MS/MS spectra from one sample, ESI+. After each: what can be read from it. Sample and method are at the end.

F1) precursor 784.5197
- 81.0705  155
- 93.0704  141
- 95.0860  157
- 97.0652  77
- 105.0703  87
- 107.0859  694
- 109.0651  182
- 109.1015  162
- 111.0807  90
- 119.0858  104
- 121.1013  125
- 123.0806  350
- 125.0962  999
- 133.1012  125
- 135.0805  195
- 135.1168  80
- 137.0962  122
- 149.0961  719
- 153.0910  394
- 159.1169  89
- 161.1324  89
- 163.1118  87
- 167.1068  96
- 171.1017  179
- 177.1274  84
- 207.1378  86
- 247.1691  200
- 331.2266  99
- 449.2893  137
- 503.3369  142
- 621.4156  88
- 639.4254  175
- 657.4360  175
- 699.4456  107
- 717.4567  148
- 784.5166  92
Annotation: [M+NH4]+ of C42H70O12; a weak lead is COC1CC(CC2CCC(C)C(C(C)C(=O)O)O2)OC2(OC(C)(C3CCC(C)(C4OC(C5OC(O)(COC(C)=O)C(C)CC5C)CC4C)O3)CC2C)C1C or something close to it. Confidence 0.52. Elutes at 781 s.
Annotated peaks: m/z 81.0705 C6H9+; m/z 93.0704 C7H9+; m/z 95.0860 C7H11+; m/z 97.0652 C6H9O+; m/z 105.0703 C8H9+; m/z 107.0859 C8H11+; m/z 109.0651 C7H9O+; m/z 109.1015 C8H13+; m/z 111.0807 C7H11O+; m/z 119.0858 C9H11+; m/z 121.1013 C9H13+; m/z 123.0806 C8H11O+; m/z 125.0962 C8H13O+; m/z 133.1012 C10H13+; m/z 135.0805 C9H11O+; m/z 135.1168 C10H15+; m/z 137.0962 C9H13O+; m/z 149.0961 C10H13O+; m/z 153.0910 C9H13O2+; m/z 159.1169 C12H15+; m/z 161.1324 C12H17+; m/z 163.1118 C11H15O+; m/z 167.1068 C10H15O2+; m/z 171.1017 C9H15O3+; m/z 177.1274 C12H17O+; m/z 207.1378 C13H19O2+; m/z 247.1691 C16H23O2+; m/z 331.2266 C21H31O3+; m/z 449.2893 C26H41O6+; m/z 503.3369 C30H47O6+; m/z 621.4156 C39H57O6+ loss of C3H17NO6; m/z 639.4254 C39H59O7+ loss of C3H15NO5; m/z 657.4360 C39H61O8+ loss of C3H13NO4; m/z 717.4567 C41H65O10+ loss of CH9NO2; m/z 784.5166 C42H74NO12+ (precursor)
Ranked candidates for C42H70O12 [M+NH4]+: COC1CC(CC2CCC(C)C(C(C)C(=O)O)O2)OC2(OC(C)(C3CCC(C)(C4OC(C5OC(O)(COC(C)=O)C(C)CC5C)CC4C)O3)CC2C)C1C 0.39; none of these 0.61

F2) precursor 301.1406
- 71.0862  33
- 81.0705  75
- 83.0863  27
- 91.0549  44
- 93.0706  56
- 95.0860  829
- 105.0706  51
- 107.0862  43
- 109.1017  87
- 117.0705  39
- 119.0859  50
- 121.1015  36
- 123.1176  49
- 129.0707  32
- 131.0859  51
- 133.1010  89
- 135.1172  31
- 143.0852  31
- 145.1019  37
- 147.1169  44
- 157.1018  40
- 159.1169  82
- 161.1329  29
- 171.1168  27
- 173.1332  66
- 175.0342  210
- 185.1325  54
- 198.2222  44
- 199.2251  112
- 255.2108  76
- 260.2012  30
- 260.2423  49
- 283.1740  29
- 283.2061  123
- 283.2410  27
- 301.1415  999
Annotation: Best ion formula, uncertain: C16H22NaO4+. Confidence 0.76. Elutes at 781 s.
Annotated peaks: m/z 71.0862 C5H11+; m/z 81.0705 C6H9+; m/z 91.0549 C7H7+; m/z 93.0706 C7H9+; m/z 95.0860 C7H11+; m/z 105.0706 C8H9+ loss of C8H13NaO4; m/z 107.0862 C8H11+ loss of C8H11NaO4; m/z 109.1017 C8H13+ loss of C8H9NaO4; m/z 117.0705 C9H9+ loss of C7H13NaO4; m/z 119.0859 C9H11+ loss of C7H11NaO4; m/z 121.1015 C9H13+ loss of C7H9NaO4; m/z 123.1176 C9H15+ loss of C7H7NaO4; m/z 131.0859 C10H11+ loss of C6H11NaO4; m/z 133.1010 C10H13+ loss of C6H9NaO4; m/z 145.1019 C11H13+ loss of C5H9NaO4; m/z 147.1169 C11H15+ loss of C5H7NaO4; m/z 157.1018 C12H13+ loss of C4H9NaO4; m/z 159.1169 C12H15+ loss of C4H7NaO4; m/z 173.1332 C13H17+ loss of C3H5NaO4; m/z 185.1325 C14H17+ loss of C2H5NaO4; m/z 301.1415 C16H22NaO4+ (precursor)

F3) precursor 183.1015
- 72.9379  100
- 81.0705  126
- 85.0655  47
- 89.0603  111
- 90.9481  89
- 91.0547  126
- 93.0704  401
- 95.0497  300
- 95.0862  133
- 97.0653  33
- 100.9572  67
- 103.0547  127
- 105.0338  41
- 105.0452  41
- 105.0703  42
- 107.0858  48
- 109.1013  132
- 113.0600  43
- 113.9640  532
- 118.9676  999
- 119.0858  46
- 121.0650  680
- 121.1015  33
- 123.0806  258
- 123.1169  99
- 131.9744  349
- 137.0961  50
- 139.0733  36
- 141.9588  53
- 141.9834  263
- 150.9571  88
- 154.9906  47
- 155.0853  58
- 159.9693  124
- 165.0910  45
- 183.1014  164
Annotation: Composition C10H15O3+; not identified further. Confidence 0.90. Elutes at 782 s.
Annotated peaks: m/z 81.0705 C6H9+ loss of C4H6O3; m/z 85.0655 C5H9O+ loss of C5H6O2; m/z 89.0603 C4H9O2+ loss of C6H6O; m/z 91.0547 C7H7+ loss of C3H8O3; m/z 93.0704 C7H9+ loss of C3H6O3; m/z 95.0497 C6H7O+ loss of C4H8O2; m/z 95.0862 C7H11+ loss of C3H4O3; m/z 103.0547 C8H7+ loss of C2H8O3; m/z 105.0338 C7H5O+ loss of C3H10O2; m/z 105.0703 C8H9+ loss of C2H6O3; m/z 107.0858 C8H11+ loss of C2H4O3; m/z 109.1013 C8H13+ loss of C2H2O3; m/z 113.0600 C6H9O2+ loss of C4H6O; m/z 119.0858 C9H11+ loss of CH2O2 + H2O; m/z 121.0650 C8H9O+ loss of C2H6O2; m/z 123.0806 C8H11O+ loss of C2H4O2; m/z 137.0961 C9H13O+ loss of CH2O2; m/z 165.0910 C10H13O2+ loss of H2O; m/z 183.1014 C10H15O3+ (precursor)

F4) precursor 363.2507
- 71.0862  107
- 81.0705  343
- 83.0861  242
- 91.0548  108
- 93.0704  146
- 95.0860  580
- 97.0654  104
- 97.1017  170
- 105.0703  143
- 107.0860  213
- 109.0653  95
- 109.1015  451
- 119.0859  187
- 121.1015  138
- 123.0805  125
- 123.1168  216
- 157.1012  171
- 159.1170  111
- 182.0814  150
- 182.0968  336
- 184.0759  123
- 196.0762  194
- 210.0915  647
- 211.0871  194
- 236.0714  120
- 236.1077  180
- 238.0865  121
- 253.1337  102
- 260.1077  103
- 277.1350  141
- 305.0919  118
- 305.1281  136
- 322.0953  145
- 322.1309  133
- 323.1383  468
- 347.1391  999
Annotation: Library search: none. No confident formula. Small ions: 159.1170 C12H15+, 157.1012 C12H13+, 123.1168 C9H15+, 123.0805 C8H11O+, 121.1015 C9H13+, 119.0859 C9H11+, 109.1015 C8H13+, 109.0653 C7H9O+, 107.0860 C8H11+, 105.0703 C8H9+, 97.1017 C7H13+, 97.0654 C6H9O+, 95.0860 C7H11+, 93.0704 C7H9+, 91.0548 C7H7+, 83.0861 C6H11+, 81.0705 C6H9+, 71.0862 C5H11+. Elutes at 783 s.

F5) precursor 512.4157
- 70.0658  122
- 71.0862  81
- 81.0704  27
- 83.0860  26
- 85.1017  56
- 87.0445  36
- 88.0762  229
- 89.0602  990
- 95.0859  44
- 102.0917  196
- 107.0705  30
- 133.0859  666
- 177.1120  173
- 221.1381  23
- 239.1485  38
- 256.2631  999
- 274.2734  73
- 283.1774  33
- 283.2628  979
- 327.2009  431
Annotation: Best ion formula, uncertain: C26H58NO8+. This spectrum alone may not be enough to confirm it. Elutes at 784 s.

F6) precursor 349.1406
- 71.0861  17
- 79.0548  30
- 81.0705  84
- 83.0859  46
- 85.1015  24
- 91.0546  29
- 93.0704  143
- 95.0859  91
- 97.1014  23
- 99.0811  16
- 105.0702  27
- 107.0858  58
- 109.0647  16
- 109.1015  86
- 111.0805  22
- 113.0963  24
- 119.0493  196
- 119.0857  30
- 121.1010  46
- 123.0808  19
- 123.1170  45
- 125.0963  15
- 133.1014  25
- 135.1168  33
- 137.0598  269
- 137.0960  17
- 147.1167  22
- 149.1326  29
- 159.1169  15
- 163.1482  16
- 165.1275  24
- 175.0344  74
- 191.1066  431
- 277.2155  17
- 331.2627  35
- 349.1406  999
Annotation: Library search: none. Candidate ion formulas, none certain: C15H26O7P+, score 0.34; C20H22NaO4+, score 0.09. Small ions: 165.1275 C11H17O+, 149.1326 C11H17+, 147.1167 C11H15+, 135.1168 C10H15+, 133.1014 C10H13+, 123.1170 C9H15+, 121.1010 C9H13+, 119.0857 C9H11+, 113.0963 C7H13O+, 111.0805 C7H11O+, 109.1015 C8H13+, 107.0858 C8H11+, 105.0702 C8H9+, 97.1014 C7H13+, 95.0859 C7H11+, 93.0704 C7H9+, 91.0546 C7H7+, 85.1015 C6H13+, 83.0859 C6H11+, 81.0705 C6H9+, 79.0548 C6H7+. Elutes at 785 s.

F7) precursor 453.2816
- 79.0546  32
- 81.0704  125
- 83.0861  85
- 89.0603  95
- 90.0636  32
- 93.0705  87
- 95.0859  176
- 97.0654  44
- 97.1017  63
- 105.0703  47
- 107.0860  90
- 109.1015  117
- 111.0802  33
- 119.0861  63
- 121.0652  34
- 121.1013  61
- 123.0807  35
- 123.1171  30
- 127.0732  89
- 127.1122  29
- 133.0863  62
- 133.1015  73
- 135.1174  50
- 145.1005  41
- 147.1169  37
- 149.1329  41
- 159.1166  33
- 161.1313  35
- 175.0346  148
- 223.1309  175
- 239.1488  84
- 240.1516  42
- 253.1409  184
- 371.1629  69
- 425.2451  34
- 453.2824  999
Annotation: Ion C23H42NaO7+, likely [M+Na]+ of C23H42O7; structure open. A better scan would help confirm this. Confidence 0.77. Elutes at 786 s.
Annotated peaks: m/z 79.0546 C6H7+; m/z 81.0704 C6H9+; m/z 83.0861 C6H11+; m/z 89.0603 C4H9O2+; m/z 93.0705 C7H9+; m/z 95.0859 C7H11+; m/z 97.0654 C6H9O+; m/z 97.1017 C7H13+; m/z 105.0703 C8H9+; m/z 107.0860 C8H11+; m/z 109.1015 C8H13+; m/z 111.0802 C7H11O+; m/z 119.0861 C9H11+; m/z 121.0652 C8H9O+; m/z 121.1013 C9H13+; m/z 123.0807 C8H11O+; m/z 123.1171 C9H15+; m/z 127.0732 C5H12NaO2+; m/z 127.1122 C8H15O+; m/z 133.0863 C6H13O3+; m/z 133.1015 C10H13+; m/z 135.1174 C10H15+; m/z 147.1169 C11H15+; m/z 149.1329 C11H17+; m/z 159.1166 C12H15+; m/z 223.1309 C11H20NaO3+; m/z 239.1488 C10H23O6+; m/z 240.1516 C17H20O+•; m/z 253.1409 C12H22NaO4+; m/z 453.2824 C23H42NaO7+ (precursor)

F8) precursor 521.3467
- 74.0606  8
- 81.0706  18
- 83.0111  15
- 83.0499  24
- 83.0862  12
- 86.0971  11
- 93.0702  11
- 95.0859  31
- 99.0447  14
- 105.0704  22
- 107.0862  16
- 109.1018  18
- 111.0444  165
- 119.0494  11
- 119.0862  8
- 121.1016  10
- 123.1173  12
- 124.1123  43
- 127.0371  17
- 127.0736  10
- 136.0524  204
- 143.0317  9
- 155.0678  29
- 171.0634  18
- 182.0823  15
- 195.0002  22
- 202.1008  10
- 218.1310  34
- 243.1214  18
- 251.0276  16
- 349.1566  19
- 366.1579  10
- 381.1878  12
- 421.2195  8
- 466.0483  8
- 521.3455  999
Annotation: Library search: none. No confident formula. Small ions: 124.1123 C8H14N+, 123.1173 C9H15+, 121.1016 C9H13+, 111.0444 C6H7O2+, 109.1018 C8H13+, 107.0862 C8H11+, 105.0704 C8H9+, 99.0447 C5H7O2+, 95.0859 C7H11+, 93.0702 C7H9+, 86.0971 C5H12N+, 83.0862 C6H11+, 83.0499 C5H7O+, 81.0706 C6H9+. Elutes at 786 s.

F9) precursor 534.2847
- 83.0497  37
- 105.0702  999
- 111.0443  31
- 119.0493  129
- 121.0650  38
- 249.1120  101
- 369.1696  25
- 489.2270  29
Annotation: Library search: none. Candidate ion formulas, none certain: C32H40NO6+, score 0.83. Under C32H40NO6+: assigned ions: 249.1120 C14H17O4+, 119.0493 C8H7O+, 105.0702 C8H9+. Elutes at 787 s.

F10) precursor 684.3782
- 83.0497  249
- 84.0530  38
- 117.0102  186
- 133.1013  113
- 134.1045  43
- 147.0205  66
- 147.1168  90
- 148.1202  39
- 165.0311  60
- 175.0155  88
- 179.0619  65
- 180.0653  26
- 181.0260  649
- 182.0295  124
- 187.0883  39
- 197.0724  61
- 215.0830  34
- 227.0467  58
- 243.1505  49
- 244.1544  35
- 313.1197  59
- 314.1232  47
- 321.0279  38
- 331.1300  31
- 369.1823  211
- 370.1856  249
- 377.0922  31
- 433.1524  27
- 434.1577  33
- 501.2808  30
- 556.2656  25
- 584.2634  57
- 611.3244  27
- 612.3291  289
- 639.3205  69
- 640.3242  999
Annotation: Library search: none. No confident formula. Small ions: 147.1168 C11H15+, 133.1013 C10H13+, 83.0497 C5H7O+. Elutes at 789 s.

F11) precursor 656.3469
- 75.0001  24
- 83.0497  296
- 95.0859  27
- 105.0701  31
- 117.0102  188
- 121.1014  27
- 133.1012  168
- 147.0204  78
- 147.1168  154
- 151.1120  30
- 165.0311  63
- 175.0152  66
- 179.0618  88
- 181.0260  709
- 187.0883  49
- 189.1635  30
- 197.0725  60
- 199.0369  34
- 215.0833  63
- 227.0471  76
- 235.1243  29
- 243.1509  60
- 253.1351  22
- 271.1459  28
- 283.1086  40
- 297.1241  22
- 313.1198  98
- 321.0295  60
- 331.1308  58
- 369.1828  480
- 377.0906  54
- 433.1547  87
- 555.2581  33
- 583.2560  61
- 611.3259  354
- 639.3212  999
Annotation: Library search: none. No confident formula. Losses from the precursor: NH3 to 639.3212, CH3NO to 611.3259. Small ions: 147.1168 C11H15+, 133.1012 C10H13+, 83.0497 C5H7O+. Elutes at 791 s.

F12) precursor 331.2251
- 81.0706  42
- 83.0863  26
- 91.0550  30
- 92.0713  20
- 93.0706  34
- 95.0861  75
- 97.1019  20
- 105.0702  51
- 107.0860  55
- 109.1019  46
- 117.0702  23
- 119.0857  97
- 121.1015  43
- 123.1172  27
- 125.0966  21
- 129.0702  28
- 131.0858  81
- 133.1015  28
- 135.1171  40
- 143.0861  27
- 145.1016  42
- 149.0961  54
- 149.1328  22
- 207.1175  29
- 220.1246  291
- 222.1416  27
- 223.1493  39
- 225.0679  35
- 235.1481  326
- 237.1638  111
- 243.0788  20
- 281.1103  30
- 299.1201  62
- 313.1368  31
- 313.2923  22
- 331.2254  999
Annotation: Best ion formula, uncertain: C19H32NaO3+. This ion alone may not settle the call. Elutes at 796 s.

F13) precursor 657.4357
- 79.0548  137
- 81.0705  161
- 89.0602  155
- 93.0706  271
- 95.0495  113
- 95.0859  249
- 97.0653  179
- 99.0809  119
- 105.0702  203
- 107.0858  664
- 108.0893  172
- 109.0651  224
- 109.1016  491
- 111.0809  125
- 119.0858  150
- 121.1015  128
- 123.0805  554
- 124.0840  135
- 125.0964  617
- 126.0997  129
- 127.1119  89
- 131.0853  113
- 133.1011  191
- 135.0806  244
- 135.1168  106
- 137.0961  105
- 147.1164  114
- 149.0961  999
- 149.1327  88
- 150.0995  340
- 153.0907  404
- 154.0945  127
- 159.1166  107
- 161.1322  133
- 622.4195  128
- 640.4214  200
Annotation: [M+H]+ of C39H60O8; a weak lead is C=CC=CCCC1OC2CCC3(C)OC4C(O)CC5(C)OC(CCC=C(C)C(C)=CC=O)C(C)CC5OC4CC3OC2CCC1(C)O or something close to it. Confidence 0.51. Elutes at 797 s.
Annotated peaks: m/z 79.0548 C6H7+; m/z 81.0705 C6H9+; m/z 93.0706 C7H9+; m/z 95.0495 C6H7O+; m/z 95.0859 C7H11+; m/z 97.0653 C6H9O+; m/z 99.0809 C6H11O+; m/z 105.0702 C8H9+; m/z 107.0858 C8H11+; m/z 109.0651 C7H9O+; m/z 109.1016 C8H13+; m/z 111.0809 C7H11O+; m/z 119.0858 C9H11+; m/z 121.1015 C9H13+; m/z 123.0805 C8H11O+; m/z 125.0964 C8H13O+; m/z 127.1119 C8H15O+; m/z 131.0853 C10H11+; m/z 133.1011 C10H13+; m/z 135.0806 C9H11O+; m/z 135.1168 C10H15+; m/z 137.0961 C9H13O+; m/z 147.1164 C11H15+; m/z 149.0961 C10H13O+; m/z 149.1327 C11H17+; m/z 153.0907 C9H13O2+; m/z 159.1166 C12H15+; m/z 161.1322 C12H17+
Ranked candidates for C39H60O8 [M+H]+: C=CC=CCCC1OC2CCC3(C)OC4C(O)CC5(C)OC(CCC=C(C)C(C)=CC=O)C(C)CC5OC4CC3OC2CCC1(C)O 0.17; C=CC=CCCC1CC(C)(O)CC2OC3CC4OC5CC(C)C(CCC=C(C)C(C)=CC=O)OC5(C)CC(O)C4OC3(C)CCC2O1 0.10; none of these 0.73

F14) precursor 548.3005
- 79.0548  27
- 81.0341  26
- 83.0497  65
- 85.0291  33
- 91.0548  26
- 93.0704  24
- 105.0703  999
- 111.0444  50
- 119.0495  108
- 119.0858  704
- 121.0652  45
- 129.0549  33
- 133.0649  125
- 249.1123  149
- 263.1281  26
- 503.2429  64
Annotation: Best ion formula, uncertain: C33H42NO6+. Confidence 0.63. Elutes at 799 s.
Annotated peaks: m/z 83.0497 C5H7O+; m/z 105.0703 C8H9+; m/z 111.0444 C6H7O2+; m/z 119.0495 C8H7O+; m/z 119.0858 C9H11+; m/z 121.0652 C8H9O+; m/z 133.0649 C9H9O+; m/z 249.1123 C14H17O4+; m/z 503.2429 C31H35O6+ loss of C2H7N

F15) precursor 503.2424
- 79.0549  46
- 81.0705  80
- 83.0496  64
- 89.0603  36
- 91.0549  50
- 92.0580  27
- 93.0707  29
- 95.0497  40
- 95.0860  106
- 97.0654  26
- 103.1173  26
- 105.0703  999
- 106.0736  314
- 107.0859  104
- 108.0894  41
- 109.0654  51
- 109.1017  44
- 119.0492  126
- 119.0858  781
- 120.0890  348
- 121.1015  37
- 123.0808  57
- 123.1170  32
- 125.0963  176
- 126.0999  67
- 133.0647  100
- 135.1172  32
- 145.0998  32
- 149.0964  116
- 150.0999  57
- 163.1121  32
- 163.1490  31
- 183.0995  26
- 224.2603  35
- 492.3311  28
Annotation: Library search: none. Candidate ion formulas, none certain: C23H39N2O8S+, score 0.42. Small ions: 149.0964 C10H13O+, 125.0963 C8H13O+, 123.0808 C8H11O+, 119.0858 C9H11+, 109.0654 C7H9O+, 107.0859 C8H11+, 105.0703 C8H9+, 95.0860 C7H11+, 91.0549 C7H7+, 83.0496 C5H7O+, 81.0705 C6H9+. Elutes at 799 s.

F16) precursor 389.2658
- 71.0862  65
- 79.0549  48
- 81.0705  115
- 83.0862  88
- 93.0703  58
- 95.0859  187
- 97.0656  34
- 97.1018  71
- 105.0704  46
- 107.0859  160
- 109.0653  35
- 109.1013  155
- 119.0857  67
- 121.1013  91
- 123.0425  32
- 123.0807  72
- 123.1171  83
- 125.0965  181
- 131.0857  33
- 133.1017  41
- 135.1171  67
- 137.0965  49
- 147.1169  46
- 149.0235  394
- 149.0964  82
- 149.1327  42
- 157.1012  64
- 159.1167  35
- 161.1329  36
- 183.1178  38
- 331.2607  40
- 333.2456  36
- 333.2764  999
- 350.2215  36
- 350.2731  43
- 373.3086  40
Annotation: Ion C22H38NaO4+, likely [M+Na]+ of C22H38O4; structure open. This ion alone may not settle the call. Confidence 0.86. Elutes at 800 s.
Annotated peaks: m/z 71.0862 C5H11+; m/z 79.0549 C6H7+; m/z 81.0705 C6H9+; m/z 83.0862 C6H11+; m/z 93.0703 C7H9+; m/z 95.0859 C7H11+; m/z 97.1018 C7H13+; m/z 105.0704 C8H9+; m/z 107.0859 C8H11+; m/z 109.1013 C8H13+; m/z 119.0857 C9H11+; m/z 121.1013 C9H13+; m/z 123.0807 C8H11O+; m/z 123.1171 C9H15+; m/z 125.0965 C8H13O+; m/z 133.1017 C10H13+; m/z 135.1171 C10H15+; m/z 137.0965 C9H13O+; m/z 147.1169 C11H15+; m/z 149.0964 C10H13O+; m/z 149.1327 C11H17+; m/z 157.1012 C12H13+; m/z 333.2764 C20H38NaO2+ loss of C2O2

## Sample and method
Species named by the depositors: Streptomyces
Acquired on: Q Exactive
Sample: extract: methanol
Study: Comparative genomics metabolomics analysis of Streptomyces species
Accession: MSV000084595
